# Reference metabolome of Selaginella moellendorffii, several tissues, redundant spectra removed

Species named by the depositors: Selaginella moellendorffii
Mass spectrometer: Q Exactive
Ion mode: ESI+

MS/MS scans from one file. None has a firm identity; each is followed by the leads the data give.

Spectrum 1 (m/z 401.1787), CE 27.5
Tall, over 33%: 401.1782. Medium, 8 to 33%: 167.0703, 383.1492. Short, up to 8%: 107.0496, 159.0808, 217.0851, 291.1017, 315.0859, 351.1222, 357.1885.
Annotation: Neutral losses: CO2 to 357.1885. Small ions: 107.0496 C7H7O+. Formula: undetermined. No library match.

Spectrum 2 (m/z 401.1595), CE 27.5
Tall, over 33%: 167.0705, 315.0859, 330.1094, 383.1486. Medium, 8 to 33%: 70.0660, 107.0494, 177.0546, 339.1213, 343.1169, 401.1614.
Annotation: Neutral losses: H2O to 383.1486. Small ions: 107.0494 C7H7O+. Formula: undetermined. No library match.

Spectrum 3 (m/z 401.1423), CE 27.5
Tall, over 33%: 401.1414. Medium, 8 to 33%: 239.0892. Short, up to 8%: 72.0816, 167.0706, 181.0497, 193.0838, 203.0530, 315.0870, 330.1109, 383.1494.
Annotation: Tentative composition C16H26NaO10+.
Fragment ions: m/z 167.0706 C9H11O3+; m/z 181.0497 C9H9O4+; m/z 193.0838 C9H14NaO3+; m/z 203.0530 C6H12NaO6+; m/z 239.0892 C10H16NaO5+; m/z 401.1414 precursor

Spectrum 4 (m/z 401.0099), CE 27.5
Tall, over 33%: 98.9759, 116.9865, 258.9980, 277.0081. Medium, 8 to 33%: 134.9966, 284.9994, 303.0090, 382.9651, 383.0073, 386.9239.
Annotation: Probably not a sample metabolite as such: calcium adduct ion, CaC13H15NO9S+.

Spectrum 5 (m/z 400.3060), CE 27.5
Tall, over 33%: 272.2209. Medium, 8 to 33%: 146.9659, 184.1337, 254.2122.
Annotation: Tentative composition C22H42NO5+.

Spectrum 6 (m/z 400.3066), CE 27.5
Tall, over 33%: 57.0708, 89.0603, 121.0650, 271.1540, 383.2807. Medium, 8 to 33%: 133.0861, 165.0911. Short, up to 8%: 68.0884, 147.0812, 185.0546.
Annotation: [M+NH4]+ of C22H38O5; best candidate, uncertain: Triton X-45(n=4), CC(C)(C)CC(C)(C)c1ccc(OCCOCCOCCOCCO)cc1. Class: Benzene and substituted derivatives.
Fragment ions: m/z 57.0708 C4H9+; m/z 121.0650 C8H9O+; m/z 147.0812 C10H11O+; m/z 165.0911 C10H13O2+; m/z 271.1540 C14H23O5+; m/z 383.2807 C22H39O5+
Candidates for C22H38O5 [M+NH4]+, with the chance of each: 67% Triton X-45(n=4), CC(C)(C)CC(C)(C)c1ccc(OCCOCCOCCOCCO)cc1; 3% CCCCCC(C)(C)c1ccc(OCCOCCOCCOCCO)cc1; 30% other

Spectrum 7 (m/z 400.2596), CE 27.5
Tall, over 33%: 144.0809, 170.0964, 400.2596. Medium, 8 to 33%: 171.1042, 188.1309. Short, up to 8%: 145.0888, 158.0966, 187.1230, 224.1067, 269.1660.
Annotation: Tentative formulas, best first: C23H34N3O3+, score 0.87. The first would be C23H33N3O3 as [M+H]+. Under C23H34N3O3+: main product ions: 269.1660 C17H21N2O+, 224.1067 C15H14NO+, 187.1230 C12H15N2+, 170.0964 C12H12N+, 144.0809 C10H10N+. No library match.

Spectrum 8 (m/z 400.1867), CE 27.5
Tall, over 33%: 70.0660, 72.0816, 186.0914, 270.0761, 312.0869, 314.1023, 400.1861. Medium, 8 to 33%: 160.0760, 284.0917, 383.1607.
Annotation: Neutral losses: NH3 to 383.1607. Formula: undetermined. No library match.

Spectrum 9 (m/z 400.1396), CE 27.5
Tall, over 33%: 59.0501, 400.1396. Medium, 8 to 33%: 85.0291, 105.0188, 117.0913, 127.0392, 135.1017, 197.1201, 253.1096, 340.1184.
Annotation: Neutral losses: C2H4O2 to 340.1184. Small ions: 135.1017 C6H15O3+, 127.0392 C6H7O3+, 117.0913 C6H13O2+, 105.0188 C3H5O4+, 85.0291 C4H5O2+. Formula: undetermined. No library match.

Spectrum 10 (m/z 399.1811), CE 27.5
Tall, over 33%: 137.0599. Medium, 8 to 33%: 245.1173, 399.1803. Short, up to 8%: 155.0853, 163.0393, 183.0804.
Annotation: Tentative composition C23H27O6+.
Fragment ions: m/z 137.0599 C8H9O2+; m/z 155.0853 C12H11+; m/z 183.0804 C13H11O+; m/z 245.1173 C15H17O3+; m/z 399.1803 precursor

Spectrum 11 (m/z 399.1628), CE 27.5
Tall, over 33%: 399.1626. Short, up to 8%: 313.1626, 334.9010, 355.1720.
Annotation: Tentative composition C17H28NaO9+.

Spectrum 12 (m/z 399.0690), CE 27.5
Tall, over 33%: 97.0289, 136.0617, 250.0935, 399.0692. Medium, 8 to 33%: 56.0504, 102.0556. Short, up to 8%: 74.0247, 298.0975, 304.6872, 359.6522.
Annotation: Small ions: 136.0617 C5H6N5+, 102.0556 C4H8NO2+, 97.0289 C5H5O2+. Possible markers: 136.0617 (protonated adenine). Formula: undetermined. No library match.

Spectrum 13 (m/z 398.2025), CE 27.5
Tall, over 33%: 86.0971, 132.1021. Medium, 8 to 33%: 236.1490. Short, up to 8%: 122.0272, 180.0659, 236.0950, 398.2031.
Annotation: Small ions: 132.1021 C6H14NO2+, 86.0971 C5H12N+. Possible markers: 86.0971 (leucine or isoleucine immonium). Formula: undetermined. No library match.

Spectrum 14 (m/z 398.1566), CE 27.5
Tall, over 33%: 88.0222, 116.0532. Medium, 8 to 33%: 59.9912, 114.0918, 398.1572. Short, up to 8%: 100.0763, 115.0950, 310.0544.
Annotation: Tentative formulas, best first: C18H28N3O3S2+, score 0.56. The first would be C18H27N3O3S2 as [M+H]+. Under C18H28N3O3S2+: assigned ions: 116.0532 C5H10NS+, 114.0918 C6H12NO+, 88.0222 C3H6NS+, 59.9912 CH2NS+. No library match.

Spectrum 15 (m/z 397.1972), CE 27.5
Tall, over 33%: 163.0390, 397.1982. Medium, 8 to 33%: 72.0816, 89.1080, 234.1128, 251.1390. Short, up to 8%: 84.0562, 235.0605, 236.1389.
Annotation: Ion C19H29N2O7+, likely [M+H]+ of C19H28N2O7; structure open. Class: Organooxygen compounds.
Fragment ions: m/z 72.0816 C4H10N+; m/z 89.1080 C4H13N2+; m/z 163.0390 C9H7O3+; m/z 234.1128 C13H16NO3+; m/z 235.0605 C12H11O5+; m/z 251.1390 C13H19N2O3+; m/z 397.1982 precursor
